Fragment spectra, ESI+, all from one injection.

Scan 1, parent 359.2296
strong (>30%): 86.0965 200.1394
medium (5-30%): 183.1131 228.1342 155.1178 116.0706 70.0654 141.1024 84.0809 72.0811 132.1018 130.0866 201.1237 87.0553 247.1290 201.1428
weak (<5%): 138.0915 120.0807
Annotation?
[M+H]+ of C16H30N4O5; a weak lead is Asn-Leu-Ile, CCC(C)C(NC(=O)C(CC(C)C)NC(=O)C(N)CC(N)=O)C(=O)O or something close to it. Class: Polypeptides. It comes off at 157 s.
Fragment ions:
247.1290 = C10H19N2O5+ (loss of C6H12N2)
228.1342 = C10H18N3O3+ (loss of C6H13NO2)
201.1237 = C9H17N2O3+ (loss of C7H14N2O2)
200.1394 = C9H18N3O2+ (loss of C7H13NO3)
183.1131 = C9H15N2O2+ (loss of C7H16N2O3)
155.1178 = C8H15N2O+
141.1024 = C7H13N2O+
138.0915 = C8H12NO+
132.1018 = C6H14NO2+
130.0866 = C6H12NO2+
120.0807 = C8H10N+
116.0706 = C5H10NO2+
87.0553 = C3H7N2O+
86.0965 = C5H12N+
84.0809 = C5H10N+
72.0811 = C4H10N+
70.0654 = C4H8N+

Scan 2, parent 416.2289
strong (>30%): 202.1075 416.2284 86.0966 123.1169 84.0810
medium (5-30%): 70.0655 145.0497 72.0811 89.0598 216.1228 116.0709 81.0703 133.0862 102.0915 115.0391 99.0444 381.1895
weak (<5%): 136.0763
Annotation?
C20H34NO8+; most likely C20H33NO8 as [M+H]+. No structure assigned. A better scan would help confirm this. It comes off at 159 s.
Fragment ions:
416.2284 = C20H34NO8+ (precursor)
381.1895 = C20H29O7+ (loss of H2O + NH3)
216.1228 = C10H18NO4+
202.1075 = C9H16NO4+
145.0497 = C6H9O4+
136.0763 = C8H10NO+
133.0862 = C6H13O3+
123.1169 = C9H15+
116.0709 = C5H10NO2+
115.0391 = C5H7O3+
102.0915 = C5H12NO+
99.0444 = C5H7O2+
89.0598 = C4H9O2+
86.0966 = C5H12N+
84.0810 = C5H10N+
81.0703 = C6H9+
72.0811 = C4H10N+
70.0655 = C4H8N+

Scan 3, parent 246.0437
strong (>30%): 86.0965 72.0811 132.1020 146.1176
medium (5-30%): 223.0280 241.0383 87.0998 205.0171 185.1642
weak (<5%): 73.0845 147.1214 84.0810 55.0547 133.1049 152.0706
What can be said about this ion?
Low-mass fragments fit 72.0811 C4H10N+. Formula: undetermined. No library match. It comes off at 158 s.

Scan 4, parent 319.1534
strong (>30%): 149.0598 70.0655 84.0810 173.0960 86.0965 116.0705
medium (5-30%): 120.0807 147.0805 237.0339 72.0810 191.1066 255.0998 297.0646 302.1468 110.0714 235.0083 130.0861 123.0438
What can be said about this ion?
Mass differences fit C6H10O4 to 173.0960. Low-mass fragments fit 120.0807 C8H10N+, 116.0705 C5H10NO2+, 110.0714 C5H8N3+, 86.0965 C5H12N+, 84.0810 C5H10N+, 72.0810 C4H10N+, 70.0655 C4H8N+. Formula: undetermined. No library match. It comes off at 159 s.

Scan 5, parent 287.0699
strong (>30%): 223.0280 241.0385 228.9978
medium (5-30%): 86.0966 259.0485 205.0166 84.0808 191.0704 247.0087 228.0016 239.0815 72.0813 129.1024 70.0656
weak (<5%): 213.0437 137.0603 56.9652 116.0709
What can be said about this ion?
Low-mass fragments fit 129.1024 C6H13N2O+, 86.0966 C5H12N+, 84.0808 C5H10N+, 72.0813 C4H10N+, 70.0656 C4H8N+. Formula: undetermined. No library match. It comes off at 157 s.

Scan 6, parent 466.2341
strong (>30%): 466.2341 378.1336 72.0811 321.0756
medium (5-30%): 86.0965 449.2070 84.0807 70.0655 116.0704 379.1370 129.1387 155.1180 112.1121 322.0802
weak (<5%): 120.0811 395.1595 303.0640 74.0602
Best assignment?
Mass differences fit NH3 to 449.2070. Ranked ion formulas (unconfirmed): C26H32N3O5+ (score 0.55, explains 87%); C21H37N3NaO5S+ (score 0.12, explains 87%). Assuming C26H32N3O5+: assigned ions: 449.2070 C26H29N2O5+, 378.1336 C22H20NO5+, 321.0756 C19H13O5+, 155.1180 C8H15N2O+, 129.1387 C7H17N2+, 116.0704 C5H10NO2+, 112.1121 C7H14N+, 86.0965 C5H12N+, 84.0807 C5H10N+, 72.0811 C4H10N+, 70.0655 C4H8N+. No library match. It comes off at 158 s.

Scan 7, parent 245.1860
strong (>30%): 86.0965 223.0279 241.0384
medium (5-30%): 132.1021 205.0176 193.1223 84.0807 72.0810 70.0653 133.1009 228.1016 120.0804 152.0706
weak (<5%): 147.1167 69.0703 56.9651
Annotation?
[M+H]+ of C12H24N2O3; a weak lead is H-Leu-Ile-OH, CCC(C)C(NC(=O)C(N)CC(C)C)C(=O)O or something close to it. Some main peaks are unassigned, so the spectrum may be mixed. It comes off at 156 s.

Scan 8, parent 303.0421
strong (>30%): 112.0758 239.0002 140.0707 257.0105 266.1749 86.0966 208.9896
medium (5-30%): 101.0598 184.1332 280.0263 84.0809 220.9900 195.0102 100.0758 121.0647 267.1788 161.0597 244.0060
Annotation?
Likely iron adduct ion: FeC13H15N2O3+. A better scan would help confirm this. It comes off at 157 s.

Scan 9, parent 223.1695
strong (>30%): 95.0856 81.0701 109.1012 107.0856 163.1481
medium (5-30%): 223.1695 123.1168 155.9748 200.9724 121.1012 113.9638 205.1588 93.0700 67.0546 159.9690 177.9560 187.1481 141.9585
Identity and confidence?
C14H23O2+; most likely C14H22O2 as [M+H]+. No structure assigned. It comes off at 156 s.
Fragment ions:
223.1695 = C14H23O2+ (precursor)
205.1588 = C14H21O+ (loss of H2O)
187.1481 = C14H19+ (loss of 2 H2O)
163.1481 = C12H19+ (loss of C2H4O2)
123.1168 = C9H15+ (loss of C5H8O2)
121.1012 = C9H13+ (loss of C5H10O2)
109.1012 = C8H13+ (loss of C6H10O2)
107.0856 = C8H11+ (loss of C6H12O2)
95.0856 = C7H11+ (loss of C7H12O2)
93.0700 = C7H9+ (loss of C7H14O2)
81.0701 = C6H9+ (loss of C8H14O2)
67.0546 = C5H7+ (loss of C9H16O2)

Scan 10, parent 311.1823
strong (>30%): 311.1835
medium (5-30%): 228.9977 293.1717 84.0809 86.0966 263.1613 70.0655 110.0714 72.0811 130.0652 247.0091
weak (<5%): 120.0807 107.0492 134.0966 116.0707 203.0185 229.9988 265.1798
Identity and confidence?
Mass differences fit H2O to 293.1717. Low-mass fragments fit 120.0807 C8H10N+, 116.0707 C5H10NO2+, 110.0714 C5H8N3+, 107.0492 C7H7O+, 86.0966 C5H12N+, 84.0809 C5H10N+, 72.0811 C4H10N+, 70.0655 C4H8N+. Formula: undetermined. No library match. It comes off at 157 s.

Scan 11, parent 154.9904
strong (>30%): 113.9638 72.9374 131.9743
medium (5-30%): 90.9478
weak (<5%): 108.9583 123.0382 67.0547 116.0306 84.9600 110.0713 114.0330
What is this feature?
Likely inorganic or metal-containing ion. It comes off at 160 s.

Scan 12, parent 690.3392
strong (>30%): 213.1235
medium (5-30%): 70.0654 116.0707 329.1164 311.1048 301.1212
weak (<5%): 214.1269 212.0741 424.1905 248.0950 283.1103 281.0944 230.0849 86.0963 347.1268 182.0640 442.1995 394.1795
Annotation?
C30H52N5O11S+; most likely C30H51N5O11S as [M+H]+. No structure assigned. It comes off at 155 s.
Fragment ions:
213.1235 = C10H17N2O3+
212.0741 = C10H14NO2S+
116.0707 = C5H10NO2+
70.0654 = C4H8N+
Candidates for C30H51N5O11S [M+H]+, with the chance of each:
CSCCC(NCC(=O)C(O)C(O)C(O)CO)C(=O)NC(C)C(=O)NC(CC(C)C)C(=O)N1CCCC1C(=O)N1CCCC1C(=O)O (in silico) 0.20
not listed 0.80

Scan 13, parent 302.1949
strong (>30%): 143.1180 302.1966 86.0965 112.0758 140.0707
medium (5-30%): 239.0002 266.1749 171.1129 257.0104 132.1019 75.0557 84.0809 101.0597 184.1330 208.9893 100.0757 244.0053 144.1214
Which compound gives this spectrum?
C15H28NO5+; most likely C15H27NO5 as [M+H]+. No structure assigned. A better scan would help confirm this. It comes off at 158 s.
Fragment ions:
302.1966 = C15H28NO5+ (precursor)
266.1749 = C15H24NO3+ (loss of 2 H2O)
184.1330 = C10H18NO2+ (loss of C5H10O3)
140.0707 = C7H10NO2+ (loss of C8H18O3)
132.1019 = C6H14NO2+ (loss of C9H14O3)
112.0758 = C6H10NO+ (loss of C9H18O4)
101.0597 = C5H9O2+
100.0757 = C5H10NO+
86.0965 = C5H12N+
84.0809 = C5H10N+

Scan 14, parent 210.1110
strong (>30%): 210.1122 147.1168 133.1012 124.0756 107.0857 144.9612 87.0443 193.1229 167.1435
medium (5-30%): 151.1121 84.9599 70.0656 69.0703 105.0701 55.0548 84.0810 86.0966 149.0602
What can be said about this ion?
C11H16NO3+; most likely C11H15NO3 as [M+H]+. No structure assigned. It comes off at 156 s.
Fragment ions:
210.1122 = C11H16NO3+ (precursor)
151.1121 = C10H15O+ (loss of CHNO2)
149.0602 = C9H9O2+ (loss of C2H7NO)
133.1012 = C10H13+ (loss of CH3NO3)
124.0756 = C7H10NO+ (loss of C4H6O2)
107.0857 = C8H11+ (loss of C3H5NO3)
105.0701 = C8H9+ (loss of C3H7NO3)
87.0443 = C4H7O2+ (loss of C7H9NO)
86.0966 = C5H12N+ (loss of C6H4O3)
84.0810 = C5H10N+ (loss of C6H6O3)
70.0656 = C4H8N+ (loss of C7H8O3)
69.0703 = C5H9+ (loss of C6H7NO3)
55.0548 = C4H7+ (loss of C7H9NO3)

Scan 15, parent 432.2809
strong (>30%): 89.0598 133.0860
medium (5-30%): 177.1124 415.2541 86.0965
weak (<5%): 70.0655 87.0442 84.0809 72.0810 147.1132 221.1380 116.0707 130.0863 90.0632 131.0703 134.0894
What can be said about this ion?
[M+NH4]+ of C18H38O10, probably Nonaethylene glycol, OCCOCCOCCOCCOCCOCCOCCOCCOCCO. Class: Organooxygen compounds. It comes off at 159 s.
Fragment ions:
415.2541 = C18H39O10+ (loss of NH3)
177.1124 = C8H17O4+
133.0860 = C6H13O3+
89.0598 = C4H9O2+
87.0442 = C4H7O2+
Candidates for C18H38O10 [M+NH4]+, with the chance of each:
Nonaethylene glycol, OCCOCCOCCOCCOCCOCCOCCOCCOCCO 0.87
not listed 0.13

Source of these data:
Sample origin: Mus musculus
Instrument: Q Exactive
Preparation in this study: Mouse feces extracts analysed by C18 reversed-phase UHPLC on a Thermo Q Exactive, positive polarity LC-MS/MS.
Medium: normal chow diet
Genotype: Fpr1 knockout
Material: feces
Data set: SEED - Fpr1
Keywords: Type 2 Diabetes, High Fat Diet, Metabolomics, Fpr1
